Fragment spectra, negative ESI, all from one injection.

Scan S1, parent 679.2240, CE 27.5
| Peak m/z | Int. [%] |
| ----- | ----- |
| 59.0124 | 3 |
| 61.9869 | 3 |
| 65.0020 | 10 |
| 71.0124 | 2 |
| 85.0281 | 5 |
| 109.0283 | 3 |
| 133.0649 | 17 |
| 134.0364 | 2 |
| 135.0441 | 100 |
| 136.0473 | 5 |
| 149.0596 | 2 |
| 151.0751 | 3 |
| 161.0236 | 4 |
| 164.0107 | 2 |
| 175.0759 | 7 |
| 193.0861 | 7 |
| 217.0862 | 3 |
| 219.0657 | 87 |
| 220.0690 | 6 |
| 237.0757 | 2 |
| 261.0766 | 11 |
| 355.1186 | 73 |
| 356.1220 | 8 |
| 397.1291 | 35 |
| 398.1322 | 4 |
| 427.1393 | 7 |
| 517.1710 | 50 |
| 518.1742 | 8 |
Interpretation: Likely formula C32H40O16 ([M-H]-, ion C32H39O16-). Likely class: Flavonoids. Estimated probability 0.86.
Annotated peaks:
  175.0759 = C11H11O2-
  219.0657 = C12H11O4-
  261.0766 = C14H13O5-
  355.1186 = C20H19O6-
  397.1291 = C22H21O7-
  427.1393 = C23H23O8-
  517.1710 = C26H29O11-

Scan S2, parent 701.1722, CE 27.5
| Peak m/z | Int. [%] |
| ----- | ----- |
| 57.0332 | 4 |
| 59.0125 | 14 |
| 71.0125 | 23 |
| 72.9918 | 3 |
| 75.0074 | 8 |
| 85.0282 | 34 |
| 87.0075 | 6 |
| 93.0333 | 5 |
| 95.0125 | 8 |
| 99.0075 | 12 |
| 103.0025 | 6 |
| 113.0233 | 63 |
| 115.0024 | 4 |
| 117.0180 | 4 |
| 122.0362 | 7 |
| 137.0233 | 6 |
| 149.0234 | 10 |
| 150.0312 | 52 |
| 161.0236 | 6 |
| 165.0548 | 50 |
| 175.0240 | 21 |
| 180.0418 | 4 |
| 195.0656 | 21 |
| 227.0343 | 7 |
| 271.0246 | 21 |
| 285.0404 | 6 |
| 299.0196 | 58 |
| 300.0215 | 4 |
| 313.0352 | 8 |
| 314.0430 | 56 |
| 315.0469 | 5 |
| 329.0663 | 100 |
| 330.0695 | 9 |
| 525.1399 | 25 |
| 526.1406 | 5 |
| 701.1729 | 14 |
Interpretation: Losses from the precursor: C6H8O6 to 525.1399. Small ions: 150.0312 C6H4N3O2-, 122.0362 C5H4N3O-. Formula: undetermined. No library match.

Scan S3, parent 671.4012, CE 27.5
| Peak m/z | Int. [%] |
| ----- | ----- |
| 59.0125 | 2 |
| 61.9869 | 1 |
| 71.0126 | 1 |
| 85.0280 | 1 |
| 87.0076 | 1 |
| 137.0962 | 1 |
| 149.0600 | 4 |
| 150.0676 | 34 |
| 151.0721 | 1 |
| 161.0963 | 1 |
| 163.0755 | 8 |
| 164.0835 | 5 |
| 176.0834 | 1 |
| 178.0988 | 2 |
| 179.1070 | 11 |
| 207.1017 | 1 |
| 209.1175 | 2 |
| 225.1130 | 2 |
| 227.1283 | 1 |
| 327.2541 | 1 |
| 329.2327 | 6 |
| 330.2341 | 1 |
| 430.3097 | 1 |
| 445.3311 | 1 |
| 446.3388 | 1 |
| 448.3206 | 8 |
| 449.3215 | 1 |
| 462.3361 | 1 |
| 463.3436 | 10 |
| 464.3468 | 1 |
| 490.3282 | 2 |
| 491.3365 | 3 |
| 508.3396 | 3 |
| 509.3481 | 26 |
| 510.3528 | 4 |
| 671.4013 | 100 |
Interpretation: Likely formula C35H60O12 ([M-H]-, ion C35H59O12-). Likely class: Prenol lipids. Estimated probability 0.89.
Annotated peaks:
  149.0600 = C9H9O2-
  164.0835 = C10H12O2-•
  179.1070 = C11H15O2-
  209.1175 = C12H17O3-
  225.1130 = C12H17O4-
  329.2327 = C18H33O5-
  448.3206 = C27H44O5-•
  463.3436 = C28H47O5-
  491.3365 = C29H47O6-
  509.3481 = C29H49O7-
  671.4013 = precursor

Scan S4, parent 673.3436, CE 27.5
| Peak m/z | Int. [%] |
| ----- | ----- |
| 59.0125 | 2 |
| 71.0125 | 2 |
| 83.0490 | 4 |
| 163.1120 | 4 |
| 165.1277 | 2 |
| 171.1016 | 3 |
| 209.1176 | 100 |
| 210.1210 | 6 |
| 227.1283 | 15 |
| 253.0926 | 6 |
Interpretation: Probably MGDG 24:4;O4, C33H54O14, as [M-H]-. Estimated probability 0.75.
Annotated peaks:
  209.1176 = C12H17O3-
  227.1283 = C12H19O4-
  253.0926 = C9H17O8-

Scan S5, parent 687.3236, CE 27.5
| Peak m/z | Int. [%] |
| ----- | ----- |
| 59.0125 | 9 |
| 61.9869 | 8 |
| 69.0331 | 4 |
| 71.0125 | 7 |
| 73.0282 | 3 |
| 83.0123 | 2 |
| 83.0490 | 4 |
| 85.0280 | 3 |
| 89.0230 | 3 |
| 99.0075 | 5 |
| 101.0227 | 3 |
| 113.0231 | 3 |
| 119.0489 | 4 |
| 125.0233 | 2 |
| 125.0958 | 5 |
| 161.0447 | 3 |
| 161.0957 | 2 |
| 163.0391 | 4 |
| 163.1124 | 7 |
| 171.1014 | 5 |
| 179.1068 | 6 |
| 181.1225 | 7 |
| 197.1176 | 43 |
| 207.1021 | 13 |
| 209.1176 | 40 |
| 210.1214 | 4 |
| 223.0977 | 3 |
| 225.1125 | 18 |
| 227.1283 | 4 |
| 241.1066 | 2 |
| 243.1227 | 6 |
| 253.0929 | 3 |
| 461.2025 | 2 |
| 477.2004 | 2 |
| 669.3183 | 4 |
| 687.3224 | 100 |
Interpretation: Formula: undetermined. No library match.

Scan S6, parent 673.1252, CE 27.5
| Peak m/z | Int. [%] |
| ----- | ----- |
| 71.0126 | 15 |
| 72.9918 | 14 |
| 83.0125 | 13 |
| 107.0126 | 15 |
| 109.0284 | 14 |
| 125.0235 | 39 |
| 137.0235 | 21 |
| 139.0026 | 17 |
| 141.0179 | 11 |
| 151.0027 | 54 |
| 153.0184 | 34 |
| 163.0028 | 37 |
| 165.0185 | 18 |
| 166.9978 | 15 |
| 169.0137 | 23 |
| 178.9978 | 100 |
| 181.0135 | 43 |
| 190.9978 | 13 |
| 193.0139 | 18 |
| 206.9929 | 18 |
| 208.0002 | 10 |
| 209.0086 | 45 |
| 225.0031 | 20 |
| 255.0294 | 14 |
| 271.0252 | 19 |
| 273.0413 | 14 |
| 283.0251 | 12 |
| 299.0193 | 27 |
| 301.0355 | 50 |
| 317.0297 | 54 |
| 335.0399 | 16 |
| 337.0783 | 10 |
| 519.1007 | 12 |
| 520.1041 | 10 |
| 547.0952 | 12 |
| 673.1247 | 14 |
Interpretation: Tentative composition C27H29O20-. Estimated probability 0.87.
Annotated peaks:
  125.0235 = C6H5O3-
  153.0184 = C7H5O4-
  165.0185 = C8H5O4-
  169.0137 = C7H5O5-
  181.0135 = C8H5O5-
  193.0139 = C9H5O5-
  209.0086 = C9H5O6-
  273.0413 = C14H9O6-
  301.0355 = C15H9O7-
  317.0297 = C15H9O8-
  335.0399 = C15H11O9-
  337.0783 = C12H17O11-
  519.1007 = C20H23O16-
  547.0952 = C21H23O17-
  673.1247 = precursor

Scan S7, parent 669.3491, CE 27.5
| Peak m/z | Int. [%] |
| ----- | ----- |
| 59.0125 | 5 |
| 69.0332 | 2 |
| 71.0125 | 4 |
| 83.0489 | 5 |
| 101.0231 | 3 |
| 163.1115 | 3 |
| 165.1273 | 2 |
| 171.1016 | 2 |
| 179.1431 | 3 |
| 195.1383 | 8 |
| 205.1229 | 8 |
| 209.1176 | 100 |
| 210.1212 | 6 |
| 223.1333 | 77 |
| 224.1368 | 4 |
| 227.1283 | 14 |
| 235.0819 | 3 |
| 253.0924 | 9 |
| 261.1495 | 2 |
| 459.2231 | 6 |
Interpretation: Tentative composition C34H53O13-. Estimated probability 0.56.
Annotated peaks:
  195.1383 = C12H19O2-
  205.1229 = C13H17O2-
  209.1176 = C12H17O3-
  223.1333 = C13H19O3-
  227.1283 = C12H19O4-
  253.0924 = C9H17O8-
  459.2231 = C22H35O10-

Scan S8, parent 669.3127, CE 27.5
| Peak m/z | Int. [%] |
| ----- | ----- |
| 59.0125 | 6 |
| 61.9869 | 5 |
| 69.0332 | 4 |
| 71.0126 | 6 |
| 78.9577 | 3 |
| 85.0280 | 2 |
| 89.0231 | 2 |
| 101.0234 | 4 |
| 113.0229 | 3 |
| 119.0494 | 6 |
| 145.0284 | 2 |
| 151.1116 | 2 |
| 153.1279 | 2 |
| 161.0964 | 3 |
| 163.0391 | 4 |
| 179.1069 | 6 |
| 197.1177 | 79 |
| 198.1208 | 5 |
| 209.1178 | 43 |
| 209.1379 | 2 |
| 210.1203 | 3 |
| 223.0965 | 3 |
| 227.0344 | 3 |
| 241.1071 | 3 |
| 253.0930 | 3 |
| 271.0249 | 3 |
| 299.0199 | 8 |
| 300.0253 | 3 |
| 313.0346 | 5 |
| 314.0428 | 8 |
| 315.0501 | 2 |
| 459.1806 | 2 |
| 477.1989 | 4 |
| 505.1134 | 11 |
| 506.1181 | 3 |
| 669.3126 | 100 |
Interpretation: Likely formula C33H50O14 ([M-H]-, ion C33H49O14-). Estimated probability 0.75.
Annotated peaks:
  119.0494 = C8H7O-
  179.1069 = C11H15O2-
  197.1177 = C11H17O3-
  209.1178 = C12H17O3-
  313.0346 = C16H9O7-
  477.1989 = C21H33O12-
  669.3126 = precursor

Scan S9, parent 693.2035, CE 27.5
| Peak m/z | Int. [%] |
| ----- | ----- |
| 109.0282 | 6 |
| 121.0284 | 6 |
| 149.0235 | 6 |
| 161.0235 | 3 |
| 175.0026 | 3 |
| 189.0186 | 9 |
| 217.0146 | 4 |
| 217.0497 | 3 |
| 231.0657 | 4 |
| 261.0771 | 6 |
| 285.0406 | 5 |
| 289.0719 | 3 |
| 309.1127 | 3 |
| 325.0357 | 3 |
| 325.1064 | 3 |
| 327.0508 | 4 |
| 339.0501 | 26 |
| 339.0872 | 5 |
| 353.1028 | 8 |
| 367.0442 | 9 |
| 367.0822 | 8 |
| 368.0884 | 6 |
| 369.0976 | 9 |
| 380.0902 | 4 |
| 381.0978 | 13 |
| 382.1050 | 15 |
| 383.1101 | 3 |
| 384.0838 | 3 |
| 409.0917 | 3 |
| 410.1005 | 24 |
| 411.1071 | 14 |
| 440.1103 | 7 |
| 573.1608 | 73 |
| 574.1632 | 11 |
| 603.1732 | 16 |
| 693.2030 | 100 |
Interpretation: Likely formula C32H38O17 ([M-H]-, ion C32H37O17-). Estimated probability 0.76.
Annotated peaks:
  149.0235 = C8H5O3-
  231.0657 = C13H11O4-
  261.0771 = C14H13O5-
  285.0406 = C15H9O6-
  289.0719 = C15H13O6-
  325.0357 = C17H9O7-
  327.0508 = C17H11O7-
  339.0501 = C18H11O7-
  339.0872 = C19H15O6-
  353.1028 = C20H17O6-
  367.0822 = C20H15O7-
  369.0976 = C20H17O7-
  381.0978 = C21H17O7-
  382.1050 = C21H18O7-•
  409.0917 = C22H17O8-
  410.1005 = C22H18O8-•
  573.1608 = C28H29O13-
  603.1732 = C29H31O14- (C3H6O3 lost)
  693.2030 = precursor

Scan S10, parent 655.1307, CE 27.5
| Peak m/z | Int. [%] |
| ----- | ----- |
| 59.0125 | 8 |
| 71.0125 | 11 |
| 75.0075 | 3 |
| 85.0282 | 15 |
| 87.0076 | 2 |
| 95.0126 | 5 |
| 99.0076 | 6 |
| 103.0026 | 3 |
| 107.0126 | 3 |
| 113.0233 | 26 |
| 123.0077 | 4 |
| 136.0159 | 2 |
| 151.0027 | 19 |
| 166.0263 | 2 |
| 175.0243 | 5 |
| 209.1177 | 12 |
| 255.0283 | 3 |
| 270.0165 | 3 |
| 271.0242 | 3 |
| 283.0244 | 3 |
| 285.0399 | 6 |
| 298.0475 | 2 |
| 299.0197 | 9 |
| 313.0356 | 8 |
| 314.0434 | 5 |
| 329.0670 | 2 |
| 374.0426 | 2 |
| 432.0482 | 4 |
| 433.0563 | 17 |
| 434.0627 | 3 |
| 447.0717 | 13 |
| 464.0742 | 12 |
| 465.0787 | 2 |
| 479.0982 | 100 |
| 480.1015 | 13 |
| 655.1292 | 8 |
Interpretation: Likely formula C31H28O16 ([M-H]-, ion C31H27O16-). Estimated probability 0.80.
Annotated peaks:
  175.0243 = C6H7O6-
  209.1177 = C12H17O3-
  285.0399 = C15H9O6-
  313.0356 = C16H9O7-
  433.0563 = C23H13O9-
  447.0717 = C24H15O9-
  464.0742 = C24H16O10-•
  479.0982 = C25H19O10-
  655.1292 = precursor

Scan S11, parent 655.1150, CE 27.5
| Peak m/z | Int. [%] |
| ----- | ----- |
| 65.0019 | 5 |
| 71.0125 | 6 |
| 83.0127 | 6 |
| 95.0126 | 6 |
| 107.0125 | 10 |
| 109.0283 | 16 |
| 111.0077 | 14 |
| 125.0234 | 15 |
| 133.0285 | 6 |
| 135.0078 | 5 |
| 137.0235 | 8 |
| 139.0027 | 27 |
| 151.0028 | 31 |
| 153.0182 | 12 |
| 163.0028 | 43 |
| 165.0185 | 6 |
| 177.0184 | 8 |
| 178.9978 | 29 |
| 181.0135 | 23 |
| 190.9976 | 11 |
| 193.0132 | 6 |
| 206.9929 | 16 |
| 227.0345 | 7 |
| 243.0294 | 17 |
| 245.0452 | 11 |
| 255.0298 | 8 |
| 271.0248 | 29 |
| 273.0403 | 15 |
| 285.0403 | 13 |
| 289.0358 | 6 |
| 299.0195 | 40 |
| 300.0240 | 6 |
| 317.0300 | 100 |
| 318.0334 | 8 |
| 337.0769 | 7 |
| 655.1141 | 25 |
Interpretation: Likely formula C27H28O19 ([M-H]-, ion C27H27O19-). Likely class: Flavonoids. Estimated probability 0.79.
Annotated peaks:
  137.0235 = C7H5O3-
  165.0185 = C8H5O4-
  181.0135 = C8H5O5-
  227.0345 = C13H7O4-
  243.0294 = C13H7O5-
  245.0452 = C13H9O5-
  273.0403 = C14H9O6-
  285.0403 = C15H9O6-
  289.0358 = C14H9O7-
  317.0300 = C15H9O8-
  337.0769 = C12H17O11-
  655.1141 = precursor

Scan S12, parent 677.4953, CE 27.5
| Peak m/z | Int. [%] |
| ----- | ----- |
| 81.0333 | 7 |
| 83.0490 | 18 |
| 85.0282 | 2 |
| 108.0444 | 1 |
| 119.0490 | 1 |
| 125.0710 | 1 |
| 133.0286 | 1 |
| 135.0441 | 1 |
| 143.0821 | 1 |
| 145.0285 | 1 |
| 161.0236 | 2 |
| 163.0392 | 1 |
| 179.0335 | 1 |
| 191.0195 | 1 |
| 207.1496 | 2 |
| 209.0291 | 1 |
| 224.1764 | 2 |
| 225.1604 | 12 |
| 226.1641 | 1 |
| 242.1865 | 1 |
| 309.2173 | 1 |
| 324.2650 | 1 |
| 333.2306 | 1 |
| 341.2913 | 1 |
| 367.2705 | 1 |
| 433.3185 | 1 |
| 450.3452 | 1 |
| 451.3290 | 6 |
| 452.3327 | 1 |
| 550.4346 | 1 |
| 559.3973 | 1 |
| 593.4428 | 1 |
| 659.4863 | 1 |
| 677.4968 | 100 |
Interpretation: Tentative composition C36H65N6O6-. Estimated probability 0.81.
Annotated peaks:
  81.0333 = C3H3N3-•
  161.0236 = C9H5O3-
  207.1496 = C12H19N2O-
  224.1764 = C12H22N3O-
  225.1604 = C12H21N2O2-
  333.2306 = C18H29N4O2-
  341.2913 = C18H37N4O2-
  367.2705 = C19H35N4O3-
  433.3185 = C24H41N4O3-
  450.3452 = C24H44N5O3-
  451.3290 = C24H43N4O4-
  550.4346 = C30H56N5O4-
  659.4863 = C36H63N6O5- (H2O lost)
  677.4968 = precursor

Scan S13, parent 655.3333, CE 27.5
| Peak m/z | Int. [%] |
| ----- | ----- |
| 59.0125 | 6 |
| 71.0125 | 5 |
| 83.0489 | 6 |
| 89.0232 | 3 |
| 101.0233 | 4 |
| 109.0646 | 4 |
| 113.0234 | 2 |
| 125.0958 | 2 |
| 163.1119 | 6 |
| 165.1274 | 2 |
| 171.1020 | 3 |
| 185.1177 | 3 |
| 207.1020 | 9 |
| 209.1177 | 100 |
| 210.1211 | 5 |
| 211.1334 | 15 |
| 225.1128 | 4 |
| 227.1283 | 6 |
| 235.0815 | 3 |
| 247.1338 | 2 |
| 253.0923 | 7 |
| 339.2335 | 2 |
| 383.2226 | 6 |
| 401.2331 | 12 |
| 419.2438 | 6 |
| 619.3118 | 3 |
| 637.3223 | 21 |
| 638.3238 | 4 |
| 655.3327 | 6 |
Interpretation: Likely formula C33H52O13 ([M-H]-, ion C33H51O13-). Estimated probability 0.78.
Annotated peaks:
  207.1020 = C12H15O3-
  209.1177 = C12H17O3-
  211.1334 = C12H19O3-
  225.1128 = C12H17O4-
  227.1283 = C12H19O4-
  253.0923 = C9H17O8-
  383.2226 = C24H31O4-
  401.2331 = C24H33O5-
  419.2438 = C24H35O6-
  637.3223 = C33H49O12- (H2O lost)
  655.3327 = precursor

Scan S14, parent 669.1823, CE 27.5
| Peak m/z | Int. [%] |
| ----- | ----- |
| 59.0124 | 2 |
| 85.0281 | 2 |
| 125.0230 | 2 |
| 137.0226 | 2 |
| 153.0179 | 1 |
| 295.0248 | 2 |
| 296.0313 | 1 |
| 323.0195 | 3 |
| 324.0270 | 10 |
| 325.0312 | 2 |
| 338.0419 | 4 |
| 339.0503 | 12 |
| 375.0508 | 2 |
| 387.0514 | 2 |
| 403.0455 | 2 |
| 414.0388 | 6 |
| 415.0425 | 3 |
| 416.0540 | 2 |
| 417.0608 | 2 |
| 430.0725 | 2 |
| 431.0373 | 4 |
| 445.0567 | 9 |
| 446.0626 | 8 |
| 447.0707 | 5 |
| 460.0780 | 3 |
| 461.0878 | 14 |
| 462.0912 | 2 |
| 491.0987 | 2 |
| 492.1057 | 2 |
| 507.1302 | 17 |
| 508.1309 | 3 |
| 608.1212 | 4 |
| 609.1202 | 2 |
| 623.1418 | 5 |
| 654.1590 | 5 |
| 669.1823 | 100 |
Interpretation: Tentative composition C33H33O15-. Estimated probability 0.86.
Annotated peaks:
  339.0503 = C18H11O7-
  375.0508 = C21H11O7-
  416.0540 = C23H12O8-•
  417.0608 = C23H13O8-
  445.0567 = C24H13O9-
  461.0878 = C25H17O9-
  491.0987 = C26H19O10-
  492.1057 = C26H20O10-•
  507.1302 = C27H23O10-
  623.1418 = C31H27O14- (C2H6O lost)
  654.1590 = C32H30O15-•
  669.1823 = precursor

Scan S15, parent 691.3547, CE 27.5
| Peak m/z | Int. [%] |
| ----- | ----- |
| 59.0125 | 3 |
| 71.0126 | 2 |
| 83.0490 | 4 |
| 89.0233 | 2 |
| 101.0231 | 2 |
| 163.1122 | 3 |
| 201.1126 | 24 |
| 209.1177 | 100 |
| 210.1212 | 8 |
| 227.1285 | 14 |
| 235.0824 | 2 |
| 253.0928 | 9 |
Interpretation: Tentative composition C33H55O15-. Estimated probability 0.51.
Annotated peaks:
  201.1126 = C10H17O4-
  209.1177 = C12H17O3-
  227.1285 = C12H19O4-
  253.0928 = C9H17O8-

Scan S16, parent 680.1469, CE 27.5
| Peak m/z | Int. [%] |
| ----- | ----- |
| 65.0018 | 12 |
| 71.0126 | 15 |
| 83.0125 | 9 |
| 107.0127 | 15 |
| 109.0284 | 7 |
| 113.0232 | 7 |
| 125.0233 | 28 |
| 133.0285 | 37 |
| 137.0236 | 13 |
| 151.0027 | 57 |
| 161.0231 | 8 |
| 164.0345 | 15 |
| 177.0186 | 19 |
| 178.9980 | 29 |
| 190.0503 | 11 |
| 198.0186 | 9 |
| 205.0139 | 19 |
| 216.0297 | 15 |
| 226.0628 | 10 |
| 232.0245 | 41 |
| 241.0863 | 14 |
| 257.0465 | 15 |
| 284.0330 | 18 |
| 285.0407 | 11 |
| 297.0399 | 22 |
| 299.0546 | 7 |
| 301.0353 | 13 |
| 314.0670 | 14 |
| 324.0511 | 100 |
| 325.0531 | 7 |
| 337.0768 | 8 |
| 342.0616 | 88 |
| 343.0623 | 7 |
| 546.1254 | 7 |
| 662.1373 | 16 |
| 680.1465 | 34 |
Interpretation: Tentative composition C29H30NO18-. Estimated probability 0.58.
Annotated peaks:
  137.0236 = C7H5O3-
  164.0345 = C8H6NO3-
  177.0186 = C9H5O4-
  190.0503 = C10H8NO3-
  216.0297 = C11H6NO4-
  232.0245 = C11H6NO5-
  241.0863 = C15H13O3-
  257.0465 = C14H9O5-
  284.0330 = C15H8O6-•
  285.0407 = C15H9O6-
  297.0399 = C16H9O6-
  301.0353 = C15H9O7-
  314.0670 = C16H12NO6-
  324.0511 = C17H10NO6-
  337.0768 = C12H17O11-
  342.0616 = C17H12NO7-
  546.1254 = C25H24NO13-
  662.1373 = C29H28NO17- (H2O lost)
  680.1465 = precursor

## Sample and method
Species named by the depositors: Cyperus rotundus
Instrument: Q Exactive
Project: Reference metabolome of Cyperus rotundus, several tissues, redundant spectra removed
